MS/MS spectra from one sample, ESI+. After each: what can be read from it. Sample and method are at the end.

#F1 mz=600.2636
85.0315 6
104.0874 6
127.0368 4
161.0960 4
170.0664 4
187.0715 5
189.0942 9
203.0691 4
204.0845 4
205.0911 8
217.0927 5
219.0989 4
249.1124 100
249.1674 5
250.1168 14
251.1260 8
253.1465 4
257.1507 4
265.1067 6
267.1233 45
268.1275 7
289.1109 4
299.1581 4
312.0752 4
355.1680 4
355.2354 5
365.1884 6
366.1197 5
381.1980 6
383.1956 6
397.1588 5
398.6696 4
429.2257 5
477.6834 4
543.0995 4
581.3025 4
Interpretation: [M+NH4]+ of C28H38O13; probably Lyoniresinol 9'-glucoside, COc1cc(C2c3c(cc(OC)c(O)c3OC)CC(CO)C2COC2OC(CO)C(O)C(O)C2O)cc(OC)c1O or a near isomer. Class: Lignan glycosides. Estimated probability 0.90. RT 2.8 min.
Assigned peaks: 429.2257 C25H33O6+; 366.1197 C17H20NO8+; 267.1233 C14H19O5+; 265.1067 C14H17O5+; 249.1124 C14H17O4+; 170.0664 C4H12NO6+; 161.0960 C11H13O+
Chance of each structure for C28H38O13 [M+NH4]+: Lyoniresinol 9'-glucoside, COc1cc(C2c3c(cc(OC)c(O)c3OC)CC(CO)C2COC2OC(CO)C(O)C(O)C2O)cc(OC)c1O: 0.32; Lyoniresinol 9-glucoside, COc1cc(C2c3c(cc(OC)c(O)c3OC)CC(COC3OC(CO)C(O)C(O)C3O)C2CO)cc(OC)c1O: 0.11; COc1cc(C2c3c(cc(OC)c(OC)c3O)CC(COC3OC(CO)C(O)C(O)C3O)C2CO)cc(O)c1OC: 0.04; something else: 0.53

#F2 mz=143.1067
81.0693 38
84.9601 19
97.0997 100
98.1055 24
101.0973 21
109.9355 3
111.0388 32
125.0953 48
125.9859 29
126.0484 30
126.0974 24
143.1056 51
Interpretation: C8H15O2+; most likely C8H14O2 as [M+H]+. No structure assigned. RT 2.8 min.

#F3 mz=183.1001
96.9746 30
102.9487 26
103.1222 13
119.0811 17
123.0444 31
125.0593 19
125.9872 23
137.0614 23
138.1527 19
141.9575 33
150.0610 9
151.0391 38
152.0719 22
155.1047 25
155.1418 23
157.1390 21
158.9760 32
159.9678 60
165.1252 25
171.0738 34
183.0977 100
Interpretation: Mass differences fit CO to 155.1047. Fragments with one fitting formula: 123.0444 C7H7O2+. No confident formula. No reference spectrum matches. RT 2.8 min.

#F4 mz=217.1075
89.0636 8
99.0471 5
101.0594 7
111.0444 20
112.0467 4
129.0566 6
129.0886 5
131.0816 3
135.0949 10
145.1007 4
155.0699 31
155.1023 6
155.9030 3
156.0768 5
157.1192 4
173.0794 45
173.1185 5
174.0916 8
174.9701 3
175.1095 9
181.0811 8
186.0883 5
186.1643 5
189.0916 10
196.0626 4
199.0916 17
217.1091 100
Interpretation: Mass differences fit CO2 to 173.1185. Fragments with one fitting formula: 156.0768 C6H10N3O2+, 145.1007 C11H13+, 111.0444 C6H7O2+. No confident formula. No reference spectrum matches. RT 2.8 min.

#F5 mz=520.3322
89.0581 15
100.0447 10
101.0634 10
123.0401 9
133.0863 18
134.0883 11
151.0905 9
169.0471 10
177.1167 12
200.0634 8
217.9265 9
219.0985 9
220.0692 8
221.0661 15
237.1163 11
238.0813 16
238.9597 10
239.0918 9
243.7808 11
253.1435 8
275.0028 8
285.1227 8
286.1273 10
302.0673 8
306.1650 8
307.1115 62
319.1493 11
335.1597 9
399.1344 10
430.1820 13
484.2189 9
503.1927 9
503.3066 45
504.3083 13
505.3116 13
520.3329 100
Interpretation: Ion formula probably C22H50NO12+. This spectrum alone may not be enough to confirm it. RT 2.8 min.

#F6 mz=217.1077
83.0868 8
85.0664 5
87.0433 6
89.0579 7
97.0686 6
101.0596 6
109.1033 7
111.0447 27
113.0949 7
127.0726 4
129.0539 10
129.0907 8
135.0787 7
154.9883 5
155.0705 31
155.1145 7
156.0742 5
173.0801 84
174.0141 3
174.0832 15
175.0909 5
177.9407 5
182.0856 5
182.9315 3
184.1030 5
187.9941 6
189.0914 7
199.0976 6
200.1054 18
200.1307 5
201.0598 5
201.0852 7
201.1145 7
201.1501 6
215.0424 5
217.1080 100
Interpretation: Ion formula probably C10H17O5+. Estimated probability 0.58. RT 2.9 min.
Assigned peaks: 217.1080 C10H17O5+ (precursor); 173.0801 C8H13O4+ (C2H4O lost); 155.0705 C8H11O3+ (C2H6O2 lost); 129.0907 C7H13O2+ (C3H4O3 lost); 129.0539 C6H9O3+ (C4H8O2 lost); 111.0447 C6H7O2+; 101.0596 C5H9O2+; 87.0433 C4H7O2+

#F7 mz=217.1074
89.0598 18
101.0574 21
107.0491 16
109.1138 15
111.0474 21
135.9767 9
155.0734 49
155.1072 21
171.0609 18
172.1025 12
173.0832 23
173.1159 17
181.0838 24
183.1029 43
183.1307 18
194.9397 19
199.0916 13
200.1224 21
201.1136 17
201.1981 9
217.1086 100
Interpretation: Fragments with one fitting formula: 155.1072 C9H15O2+, 89.0598 C4H9O2+. No confident formula. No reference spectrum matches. RT 2.9 min.

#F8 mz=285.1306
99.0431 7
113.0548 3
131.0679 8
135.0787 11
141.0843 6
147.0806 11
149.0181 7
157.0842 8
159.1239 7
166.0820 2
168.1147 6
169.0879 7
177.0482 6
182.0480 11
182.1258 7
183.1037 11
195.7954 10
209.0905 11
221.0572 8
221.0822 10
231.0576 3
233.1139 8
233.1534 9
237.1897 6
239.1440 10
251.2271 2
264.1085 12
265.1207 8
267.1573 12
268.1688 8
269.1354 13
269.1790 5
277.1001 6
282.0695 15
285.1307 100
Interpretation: Composition C12H22NaO6+; not identified further. Another ion of the same compound would help confirm this. RT 3.0 min.

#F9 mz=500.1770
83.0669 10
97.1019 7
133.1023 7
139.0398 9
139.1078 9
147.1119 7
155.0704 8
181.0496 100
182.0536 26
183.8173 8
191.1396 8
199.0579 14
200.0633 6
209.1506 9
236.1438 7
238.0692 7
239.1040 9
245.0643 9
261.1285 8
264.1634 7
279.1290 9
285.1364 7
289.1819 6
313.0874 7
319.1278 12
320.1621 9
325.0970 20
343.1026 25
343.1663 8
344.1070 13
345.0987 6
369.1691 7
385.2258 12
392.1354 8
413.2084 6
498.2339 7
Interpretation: C22H30NO12+; most likely C22H26O12 as [M+NH4]+. No structure assigned. Class: Tannins. A better scan would help confirm this. Estimated probability 0.92. RT 3.0 min.
Assigned peaks: 392.1354 C19H22NO8+; 343.1026 C15H19O9+; 236.1438 C17H18N+; 181.0496 C9H9O4+; 155.0704 C8H11O3+; 139.0398 C7H7O3+; 97.1019 C7H13+
Chance of each structure for C22H26O12 [M+NH4]+: 4-Hydroxy-2-methoxyphenol 1-O-(6-O-syringoyl)glucoside, COc1cc(O)ccc1OC1OC(COC(=O)c2cc(OC)c(O)c(OC)c2)C(O)C(O)C1O: 0.21; COc1cc(OC2OC(COC(=O)c3cc(OC)c(O)c(OC)c3)C(O)C(O)C2O)ccc1O: 0.10; something else: 0.69

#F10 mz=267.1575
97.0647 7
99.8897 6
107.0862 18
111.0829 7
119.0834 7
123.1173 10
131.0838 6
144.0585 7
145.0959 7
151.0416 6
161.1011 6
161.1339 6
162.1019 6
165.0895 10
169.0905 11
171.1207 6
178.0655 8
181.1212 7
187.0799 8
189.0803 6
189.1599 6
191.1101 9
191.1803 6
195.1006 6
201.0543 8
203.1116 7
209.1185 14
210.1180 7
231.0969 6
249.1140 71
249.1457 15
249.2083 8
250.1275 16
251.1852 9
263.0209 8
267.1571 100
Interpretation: Mass differences fit H2O to 249.1457. Fragments with one fitting formula: 162.1019 C9H12N3+, 123.1173 C9H15+, 97.0647 C6H9O+. No confident formula. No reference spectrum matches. RT 3.0 min.

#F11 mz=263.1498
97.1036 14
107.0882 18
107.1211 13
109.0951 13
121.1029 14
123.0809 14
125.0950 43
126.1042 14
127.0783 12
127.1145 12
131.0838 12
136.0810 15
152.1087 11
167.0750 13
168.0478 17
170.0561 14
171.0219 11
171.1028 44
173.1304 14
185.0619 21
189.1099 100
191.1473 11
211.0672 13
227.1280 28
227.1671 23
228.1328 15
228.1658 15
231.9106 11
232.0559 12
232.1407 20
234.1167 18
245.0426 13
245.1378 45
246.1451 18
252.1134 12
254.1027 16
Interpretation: Composition C12H23O6+; not identified further. A better scan would help confirm this. Some main peaks are unassigned, so the spectrum may be mixed. RT 3.0 min.

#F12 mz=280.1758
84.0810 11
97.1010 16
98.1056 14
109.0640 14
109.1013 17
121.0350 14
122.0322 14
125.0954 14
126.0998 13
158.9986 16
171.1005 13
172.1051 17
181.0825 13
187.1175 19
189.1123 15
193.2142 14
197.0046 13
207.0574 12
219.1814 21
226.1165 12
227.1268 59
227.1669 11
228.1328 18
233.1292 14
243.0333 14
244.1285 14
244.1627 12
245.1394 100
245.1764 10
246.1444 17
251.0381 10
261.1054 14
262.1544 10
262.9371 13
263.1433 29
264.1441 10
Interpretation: Ion formula probably C12H26NO6+. RT 3.0 min.

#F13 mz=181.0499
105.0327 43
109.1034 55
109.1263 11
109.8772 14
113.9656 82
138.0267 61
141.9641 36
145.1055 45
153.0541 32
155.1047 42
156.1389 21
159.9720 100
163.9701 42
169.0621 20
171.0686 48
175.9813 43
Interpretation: Mass differences fit CO to 153.0541. No confident formula. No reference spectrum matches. RT 3.0 min.

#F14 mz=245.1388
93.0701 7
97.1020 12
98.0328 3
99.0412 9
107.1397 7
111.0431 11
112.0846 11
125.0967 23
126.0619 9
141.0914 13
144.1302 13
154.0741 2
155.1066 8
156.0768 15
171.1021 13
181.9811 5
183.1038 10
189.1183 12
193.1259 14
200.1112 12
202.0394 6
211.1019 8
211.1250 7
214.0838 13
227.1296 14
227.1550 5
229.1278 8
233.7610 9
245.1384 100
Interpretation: Ion formula probably C12H21O5+. RT 3.0 min.

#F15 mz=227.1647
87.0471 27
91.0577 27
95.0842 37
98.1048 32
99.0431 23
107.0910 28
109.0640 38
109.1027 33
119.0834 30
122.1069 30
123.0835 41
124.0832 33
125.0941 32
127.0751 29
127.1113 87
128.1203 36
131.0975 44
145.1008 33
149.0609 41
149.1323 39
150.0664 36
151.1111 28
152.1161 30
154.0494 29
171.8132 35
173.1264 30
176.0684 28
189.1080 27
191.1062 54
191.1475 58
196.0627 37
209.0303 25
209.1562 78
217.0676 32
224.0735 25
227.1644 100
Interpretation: Composition C13H23O3+; not identified further. Some main peaks are unassigned, so the spectrum may be mixed. RT 3.0 min.

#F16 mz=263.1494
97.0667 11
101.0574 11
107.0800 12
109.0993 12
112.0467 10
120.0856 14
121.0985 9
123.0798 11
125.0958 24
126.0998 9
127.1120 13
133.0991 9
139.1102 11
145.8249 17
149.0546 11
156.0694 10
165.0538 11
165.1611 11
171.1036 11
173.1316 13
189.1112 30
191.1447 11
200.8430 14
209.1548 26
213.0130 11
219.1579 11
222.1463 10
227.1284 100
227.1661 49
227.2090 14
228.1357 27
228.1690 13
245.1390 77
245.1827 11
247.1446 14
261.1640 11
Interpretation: Composition C12H23O6+; not identified further. RT 3.0 min.

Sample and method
Organism or sample type: Homo sapiens
MS platform: maXis
Run details: method: C18 reverse phase, ESI positive, maXis; material: skin swab; extract: ethanol-water (1:1); clinical group: healthy
Project: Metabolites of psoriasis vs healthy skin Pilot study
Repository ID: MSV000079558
